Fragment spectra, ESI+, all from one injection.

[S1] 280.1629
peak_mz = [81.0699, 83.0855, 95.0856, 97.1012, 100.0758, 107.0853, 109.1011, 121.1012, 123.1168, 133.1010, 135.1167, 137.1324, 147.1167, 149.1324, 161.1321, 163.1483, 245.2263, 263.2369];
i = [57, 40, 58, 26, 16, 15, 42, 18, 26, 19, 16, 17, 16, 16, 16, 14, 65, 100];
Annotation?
Tentative composition C16H23O4+. The selected precursor is its M+1 isotope peak. The spectrum may be mixed. Retention 1.9 min. CE 30.

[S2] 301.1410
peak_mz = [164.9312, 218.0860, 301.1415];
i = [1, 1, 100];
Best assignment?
Ion formula C16H22NaO4+; adduct and structure open. This scan alone may not settle the call. Retention 2.0 min. CE 30.

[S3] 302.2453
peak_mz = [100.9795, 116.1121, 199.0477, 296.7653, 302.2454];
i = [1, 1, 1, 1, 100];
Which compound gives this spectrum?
Ion formula C18H33NNaO+; adduct and structure open. This ion alone may not settle the call. Retention 1.9 min. CE 30.

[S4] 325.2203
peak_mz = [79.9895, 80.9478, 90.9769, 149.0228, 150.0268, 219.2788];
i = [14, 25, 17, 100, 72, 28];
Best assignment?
Ion formula C18H30NO4+; adduct and structure open. The selected precursor is its M+1 isotope peak. The spectrum may be mixed. Retention 2.0 min. CE 30.

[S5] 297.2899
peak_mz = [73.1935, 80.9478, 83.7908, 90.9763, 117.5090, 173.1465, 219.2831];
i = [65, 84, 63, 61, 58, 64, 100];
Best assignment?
Ion formula C18H37N2O+; adduct and structure open. This ion alone may not settle the call. Much of the strong signal is not assigned to this ion. Retention 1.9 min. CE 30.

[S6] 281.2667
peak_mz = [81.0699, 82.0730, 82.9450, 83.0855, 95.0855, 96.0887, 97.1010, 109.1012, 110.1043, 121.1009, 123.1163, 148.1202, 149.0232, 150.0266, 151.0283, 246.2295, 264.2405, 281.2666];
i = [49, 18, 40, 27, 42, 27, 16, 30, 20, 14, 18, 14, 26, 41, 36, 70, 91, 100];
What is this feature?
Ion formula C18H34NO+; adduct and structure open. The selected precursor is its M+1 isotope peak. Retention 2.0 min. CE 30.

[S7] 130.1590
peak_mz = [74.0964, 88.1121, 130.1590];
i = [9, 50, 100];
label = ["C4H12N+ (C4H8 lost)", "C5H14N+ (C3H6 lost)", "C8H20N+ (precursor)"]
Identity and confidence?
Ion formula C8H20N+; adduct and structure open. Class: Organonitrogen compounds. Retention 1.9 min. CE 30.

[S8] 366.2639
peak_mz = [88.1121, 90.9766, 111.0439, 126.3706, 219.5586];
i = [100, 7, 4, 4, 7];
label = ["C5H14N+", "", "C6H7O2+", "", ""]
Identity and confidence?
Tentative composition C21H36NO4+. Retention 2.0 min. CE 30.

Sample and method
Species: Homo sapiens
Mass spectrometer: Thermo Q Exactive HF hybrid Orbitrap
Study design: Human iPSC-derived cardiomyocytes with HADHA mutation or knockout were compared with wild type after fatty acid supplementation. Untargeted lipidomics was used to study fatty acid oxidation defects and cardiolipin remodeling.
This injection: method: reversed phase C18, positive mode; genotype: HADHA mutant; time: 6 days; treatment: fatty acid supplementation; material: iPSC-derived cardiomyocytes; mass range: lowmz
Study: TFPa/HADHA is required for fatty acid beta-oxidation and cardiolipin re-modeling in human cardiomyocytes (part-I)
